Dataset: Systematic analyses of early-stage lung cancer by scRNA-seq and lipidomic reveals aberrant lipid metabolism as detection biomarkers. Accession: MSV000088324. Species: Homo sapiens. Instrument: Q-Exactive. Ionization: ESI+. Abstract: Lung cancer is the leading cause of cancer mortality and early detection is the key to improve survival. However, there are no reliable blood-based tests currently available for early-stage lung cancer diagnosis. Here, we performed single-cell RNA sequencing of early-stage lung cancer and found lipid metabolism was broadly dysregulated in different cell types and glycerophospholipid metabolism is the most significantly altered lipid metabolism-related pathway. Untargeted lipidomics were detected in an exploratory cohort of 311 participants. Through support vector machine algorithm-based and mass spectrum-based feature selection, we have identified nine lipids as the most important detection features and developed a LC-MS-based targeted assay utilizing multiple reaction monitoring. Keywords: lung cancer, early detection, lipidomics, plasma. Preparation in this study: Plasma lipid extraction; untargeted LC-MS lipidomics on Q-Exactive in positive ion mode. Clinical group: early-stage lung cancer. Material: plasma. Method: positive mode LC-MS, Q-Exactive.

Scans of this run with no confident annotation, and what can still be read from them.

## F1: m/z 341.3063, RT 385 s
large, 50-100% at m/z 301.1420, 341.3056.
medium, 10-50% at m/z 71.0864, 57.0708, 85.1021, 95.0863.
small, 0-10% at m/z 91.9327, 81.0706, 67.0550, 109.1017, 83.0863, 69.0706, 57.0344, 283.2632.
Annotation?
The ion is C21H41O3+.

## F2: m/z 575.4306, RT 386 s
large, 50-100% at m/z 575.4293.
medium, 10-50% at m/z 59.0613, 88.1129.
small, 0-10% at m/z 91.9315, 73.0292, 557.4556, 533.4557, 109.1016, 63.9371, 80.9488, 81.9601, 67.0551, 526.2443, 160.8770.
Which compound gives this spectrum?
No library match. No confident formula. Fragments with one fitting formula: 109.1016 C8H13+, 88.1129 C5H14N+, 73.0292 C3H5O2+, 67.0551 C5H7+, 59.0613 C2H7N2+.

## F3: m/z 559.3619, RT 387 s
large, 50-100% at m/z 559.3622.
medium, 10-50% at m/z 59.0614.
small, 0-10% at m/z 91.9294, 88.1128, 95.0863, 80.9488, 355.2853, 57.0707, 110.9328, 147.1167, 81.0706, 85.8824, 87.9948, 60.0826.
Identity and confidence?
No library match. No confident formula. Fragments with one fitting formula: 95.0863 C7H11+, 88.1128 C5H14N+, 81.0706 C6H9+, 59.0614 C2H7N2+, 57.0707 C4H9+.

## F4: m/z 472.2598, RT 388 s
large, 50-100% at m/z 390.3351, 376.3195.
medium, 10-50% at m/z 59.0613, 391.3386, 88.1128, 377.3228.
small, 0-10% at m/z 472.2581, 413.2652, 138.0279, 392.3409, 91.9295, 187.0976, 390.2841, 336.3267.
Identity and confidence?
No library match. No confident formula. Fragments with one fitting formula: 88.1128 C5H14N+, 59.0613 C2H7N2+.

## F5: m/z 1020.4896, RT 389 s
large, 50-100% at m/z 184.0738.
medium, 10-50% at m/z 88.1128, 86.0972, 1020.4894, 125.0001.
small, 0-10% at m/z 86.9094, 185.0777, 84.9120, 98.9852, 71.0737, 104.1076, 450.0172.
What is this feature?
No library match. No confident formula. Fragments with one fitting formula: 88.1128 C5H14N+, 86.0972 C5H12N+.

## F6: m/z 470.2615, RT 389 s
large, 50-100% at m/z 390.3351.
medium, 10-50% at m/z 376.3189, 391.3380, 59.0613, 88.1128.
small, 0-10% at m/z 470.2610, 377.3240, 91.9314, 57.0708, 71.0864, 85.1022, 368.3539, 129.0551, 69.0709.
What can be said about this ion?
Best ion formula, uncertain: C23H46BrNNaO2+. (p = 0.66).
Candidates for C23H46BrNO2 [M+Na]+, with the chance of each: 23-bromo-N-hydroxytricosanamide, O=C(CCCCCCCCCCCCCCCCCCCCCCBr)NO, p=7%; N-bromo-N-hydroxytricosanamide, CCCCCCCCCCCCCCCCCCCCCCC(=O)N(O)Br, p=3%; none of these, p=90%
Peak formulas, by exact mass: m/z 57.0708 C4H9+; m/z 71.0864 C5H11+; m/z 85.1022 C6H13+; m/z 88.1128 C5H14N+; m/z 376.3189 C22H43NNaO2+ (loss of CH3Br); m/z 390.3351 C23H45NNaO2+ (loss of HBr); m/z 470.2610 C23H46BrNNaO2+ (precursor)

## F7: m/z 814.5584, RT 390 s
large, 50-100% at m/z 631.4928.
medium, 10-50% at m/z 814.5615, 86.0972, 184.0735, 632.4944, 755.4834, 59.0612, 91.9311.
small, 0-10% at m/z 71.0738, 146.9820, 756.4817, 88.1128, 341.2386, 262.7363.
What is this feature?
Probably PC 34:1;O2, C42H82NO10P, as [M+Na]+. (p = 0.78).
Peak formulas, by exact mass: m/z 86.0972 C5H12N+; m/z 88.1128 C5H14N+; m/z 146.9820 C2H5NaO4P+; m/z 755.4834 C39H73NaO10P+ (loss of C3H9N); m/z 756.4817 C38H72NNaO10P+ (loss of C4H10); m/z 814.5615 C42H82NNaO10P+ (precursor)

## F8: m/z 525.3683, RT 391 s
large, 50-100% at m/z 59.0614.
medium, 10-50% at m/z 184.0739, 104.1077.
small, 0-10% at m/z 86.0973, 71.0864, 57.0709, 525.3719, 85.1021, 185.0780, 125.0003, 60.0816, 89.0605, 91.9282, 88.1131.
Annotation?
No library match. Candidate ion formulas, none certain: C32H49N2O4+, score 0.26. Fragments with one fitting formula: 104.1077 C5H14NO+, 86.0973 C5H12N+, 71.0864 C5H11+, 59.0614 C2H7N2+, 57.0709 C4H9+. Often a marker: 104.1077 (choline); isomers are possible.

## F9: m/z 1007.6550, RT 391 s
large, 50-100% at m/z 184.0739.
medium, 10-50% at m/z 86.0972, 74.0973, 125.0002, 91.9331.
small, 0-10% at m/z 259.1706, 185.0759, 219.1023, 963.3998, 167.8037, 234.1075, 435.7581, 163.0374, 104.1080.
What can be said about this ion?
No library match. No confident formula. Fragments with one fitting formula: 86.0972 C5H12N+, 74.0973 C4H12N+.

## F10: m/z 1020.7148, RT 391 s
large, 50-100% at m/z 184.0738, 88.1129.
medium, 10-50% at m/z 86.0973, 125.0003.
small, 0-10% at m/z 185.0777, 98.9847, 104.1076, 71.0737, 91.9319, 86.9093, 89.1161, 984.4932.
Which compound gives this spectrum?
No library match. No confident formula. Fragments with one fitting formula: 88.1129 C5H14N+, 86.0973 C5H12N+.

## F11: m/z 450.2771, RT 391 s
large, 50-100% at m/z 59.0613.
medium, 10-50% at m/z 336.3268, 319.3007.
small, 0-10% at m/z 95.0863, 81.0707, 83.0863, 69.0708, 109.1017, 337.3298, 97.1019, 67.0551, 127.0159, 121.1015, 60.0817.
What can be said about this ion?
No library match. No confident formula. Fragments with one fitting formula: 109.1017 C8H13+, 97.1019 C7H13+, 95.0863 C7H11+, 83.0863 C6H11+, 81.0707 C6H9+, 69.0708 C5H9+, 67.0551 C5H7+, 59.0613 C2H7N2+.

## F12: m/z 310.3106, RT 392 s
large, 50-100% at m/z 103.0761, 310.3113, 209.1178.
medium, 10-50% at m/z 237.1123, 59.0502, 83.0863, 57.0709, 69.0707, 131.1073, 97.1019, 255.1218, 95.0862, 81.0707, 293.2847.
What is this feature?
Best ion formula, uncertain: C20H40NO+. Much of the strong signal is not assigned to this ion.

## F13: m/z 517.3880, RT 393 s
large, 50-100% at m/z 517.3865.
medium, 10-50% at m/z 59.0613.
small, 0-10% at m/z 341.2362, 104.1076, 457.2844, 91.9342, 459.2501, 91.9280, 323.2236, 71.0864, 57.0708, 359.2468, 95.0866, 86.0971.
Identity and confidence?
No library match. No confident formula. Fragments with one fitting formula: 104.1076 C5H14NO+, 95.0866 C7H11+, 86.0971 C5H12N+, 71.0864 C5H11+, 59.0613 C2H7N2+, 57.0708 C4H9+. Often a marker: 104.1076 (choline); isomers are possible.

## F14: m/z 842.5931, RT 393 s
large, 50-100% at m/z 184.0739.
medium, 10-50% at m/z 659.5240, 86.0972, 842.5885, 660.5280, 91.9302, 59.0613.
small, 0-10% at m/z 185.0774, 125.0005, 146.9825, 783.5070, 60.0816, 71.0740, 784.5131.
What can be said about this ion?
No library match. No confident formula. Fragments with one fitting formula: 86.0972 C5H12N+, 59.0613 C2H7N2+.

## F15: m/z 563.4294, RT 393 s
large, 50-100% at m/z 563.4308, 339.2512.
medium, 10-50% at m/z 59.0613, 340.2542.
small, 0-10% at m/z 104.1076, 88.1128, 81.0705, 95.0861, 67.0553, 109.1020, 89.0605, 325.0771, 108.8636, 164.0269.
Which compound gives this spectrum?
Best ion formula, uncertain: C32H60NaO6+. (p = 0.59).
Peak formulas, by exact mass: m/z 81.0705 C6H9+; m/z 339.2512 C18H36NaO4+; m/z 563.4308 C32H60NaO6+ (precursor)

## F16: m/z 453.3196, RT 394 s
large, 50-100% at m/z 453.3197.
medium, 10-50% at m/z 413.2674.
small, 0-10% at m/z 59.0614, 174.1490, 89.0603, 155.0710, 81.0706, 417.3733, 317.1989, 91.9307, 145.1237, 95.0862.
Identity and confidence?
Best ion formula, uncertain: C24H46NaO6+. This scan alone may not settle the call.

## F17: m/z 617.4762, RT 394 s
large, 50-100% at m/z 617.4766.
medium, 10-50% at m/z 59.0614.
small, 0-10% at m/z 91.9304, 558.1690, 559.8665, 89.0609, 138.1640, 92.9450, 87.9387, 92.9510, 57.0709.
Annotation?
Best ion formula, uncertain: C36H66NaO6+. This scan alone may not settle the call.

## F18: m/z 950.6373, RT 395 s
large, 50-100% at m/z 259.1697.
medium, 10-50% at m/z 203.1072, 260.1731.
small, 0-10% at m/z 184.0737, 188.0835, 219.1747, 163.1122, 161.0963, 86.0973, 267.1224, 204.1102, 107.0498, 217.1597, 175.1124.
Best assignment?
Best ion formula, uncertain: C56H88NO11+. (p = 0.51).
Peak formulas, by exact mass: m/z 203.1072 C13H15O2+; m/z 259.1697 C17H23O2+

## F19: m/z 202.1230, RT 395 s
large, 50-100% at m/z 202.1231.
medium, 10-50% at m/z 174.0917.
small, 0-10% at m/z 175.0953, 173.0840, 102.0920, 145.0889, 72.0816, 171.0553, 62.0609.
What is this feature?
[M+H]+ of C13H15NO; best candidate, uncertain: 6-ethoxy-2,4-dimethylquinoline, CCOc1ccc2nc(C)cc(C)c2c1. (p = 0.66).
Candidates for C13H15NO [M+H]+, with the chance of each: 6-ethoxy-2,4-dimethylquinoline, CCOc1ccc2nc(C)cc(C)c2c1, p=66%; none of these, p=34%
Peak formulas, by exact mass: m/z 174.0917 C11H12NO+ (loss of C2H4); m/z 202.1231 C13H16NO+ (precursor)

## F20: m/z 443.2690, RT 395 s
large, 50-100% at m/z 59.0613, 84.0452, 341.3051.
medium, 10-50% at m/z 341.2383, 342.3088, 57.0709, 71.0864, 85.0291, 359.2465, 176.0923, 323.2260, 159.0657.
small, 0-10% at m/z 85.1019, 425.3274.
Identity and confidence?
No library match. Candidate ion formulas, none certain: C21H39N4O4S+, score 0.21. Fragments with one fitting formula: 85.1019 C6H13+, 85.0291 C4H5O2+, 84.0452 C4H6NO+, 71.0864 C5H11+, 59.0613 C2H7N2+, 57.0709 C4H9+. Often a marker: 84.0452 (glutamate or glutamine fragment); isomers are possible.

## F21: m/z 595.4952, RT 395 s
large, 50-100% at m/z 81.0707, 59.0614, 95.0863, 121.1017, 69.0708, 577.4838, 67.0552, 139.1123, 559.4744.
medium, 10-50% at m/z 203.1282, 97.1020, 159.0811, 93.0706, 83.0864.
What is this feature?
Best ion formula, uncertain: C36H67O6+.
Peak formulas, by exact mass: m/z 67.0552 C5H7+; m/z 69.0708 C5H9+; m/z 81.0707 C6H9+; m/z 83.0864 C6H11+; m/z 93.0706 C7H9+; m/z 95.0863 C7H11+; m/z 97.1020 C7H13+; m/z 121.1017 C9H13+; m/z 139.1123 C9H15O+; m/z 159.0811 C11H11O+; m/z 203.1282 C10H19O4+; m/z 559.4744 C36H63O4+ (loss of 2 H2O); m/z 577.4838 C36H65O5+ (loss of H2O)

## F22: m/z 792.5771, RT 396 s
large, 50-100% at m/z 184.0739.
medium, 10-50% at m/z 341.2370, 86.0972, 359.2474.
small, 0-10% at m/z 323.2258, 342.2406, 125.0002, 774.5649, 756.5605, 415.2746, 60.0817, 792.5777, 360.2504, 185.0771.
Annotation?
C42H83NO10P+; most likely C42H82NO10P as [M+H]+. No structure assigned. Class: Glycerophospholipids. (p = 0.74).
Peak formulas, by exact mass: m/z 86.0972 C5H12N+; m/z 125.0002 C2H6O4P+; m/z 756.5605 C42H79NO8P+ (loss of 2 H2O); m/z 774.5649 C42H81NO9P+ (loss of H2O); m/z 792.5777 C42H83NO10P+ (precursor)

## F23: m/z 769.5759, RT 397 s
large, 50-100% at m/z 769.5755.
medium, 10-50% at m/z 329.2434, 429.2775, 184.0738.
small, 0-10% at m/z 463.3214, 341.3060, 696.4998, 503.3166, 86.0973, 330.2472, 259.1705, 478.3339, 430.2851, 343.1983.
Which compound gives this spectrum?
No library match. No confident formula. Fragments with one fitting formula: 86.0973 C5H12N+.

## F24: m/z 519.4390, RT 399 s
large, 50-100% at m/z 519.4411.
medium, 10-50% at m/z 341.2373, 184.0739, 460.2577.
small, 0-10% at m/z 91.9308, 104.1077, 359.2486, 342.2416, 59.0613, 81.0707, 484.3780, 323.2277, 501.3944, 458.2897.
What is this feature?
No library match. No confident formula. Fragments with one fitting formula: 104.1077 C5H14NO+, 81.0707 C6H9+, 59.0613 C2H7N2+. Often a marker: 104.1077 (choline); isomers are possible.

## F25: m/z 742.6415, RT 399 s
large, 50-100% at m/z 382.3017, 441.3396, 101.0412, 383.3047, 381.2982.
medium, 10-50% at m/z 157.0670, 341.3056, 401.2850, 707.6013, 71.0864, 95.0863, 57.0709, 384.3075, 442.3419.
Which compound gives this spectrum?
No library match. No confident formula. Fragments with one fitting formula: 95.0863 C7H11+, 71.0864 C5H11+, 57.0709 C4H9+.

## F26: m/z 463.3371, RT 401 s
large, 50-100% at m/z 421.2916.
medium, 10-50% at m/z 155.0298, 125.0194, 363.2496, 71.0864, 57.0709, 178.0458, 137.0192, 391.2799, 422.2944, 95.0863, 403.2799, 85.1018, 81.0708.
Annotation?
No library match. No confident formula. Mass differences fit C3H6 to 421.2916. Fragments with one fitting formula: 95.0863 C7H11+, 85.1018 C6H13+, 81.0708 C6H9+, 71.0864 C5H11+, 57.0709 C4H9+.

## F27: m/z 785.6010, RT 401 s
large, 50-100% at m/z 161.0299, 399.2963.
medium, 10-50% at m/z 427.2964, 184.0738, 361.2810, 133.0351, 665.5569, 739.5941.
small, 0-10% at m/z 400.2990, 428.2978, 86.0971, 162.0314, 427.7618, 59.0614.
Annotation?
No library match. No confident formula. Fragments with one fitting formula: 86.0971 C5H12N+, 59.0614 C2H7N2+.

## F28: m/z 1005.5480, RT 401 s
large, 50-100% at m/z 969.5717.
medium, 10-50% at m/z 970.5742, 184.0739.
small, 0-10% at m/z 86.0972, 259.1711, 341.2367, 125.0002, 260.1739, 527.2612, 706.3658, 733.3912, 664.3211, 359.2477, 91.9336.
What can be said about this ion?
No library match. No confident formula. Mass differences fit HCl to 969.5717. Fragments with one fitting formula: 86.0972 C5H12N+.

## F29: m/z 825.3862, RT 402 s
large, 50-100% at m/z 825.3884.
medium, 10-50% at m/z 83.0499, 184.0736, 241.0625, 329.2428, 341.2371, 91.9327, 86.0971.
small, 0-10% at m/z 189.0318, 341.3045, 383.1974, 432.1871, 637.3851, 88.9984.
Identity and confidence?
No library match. No confident formula. Fragments with one fitting formula: 86.0971 C5H12N+.
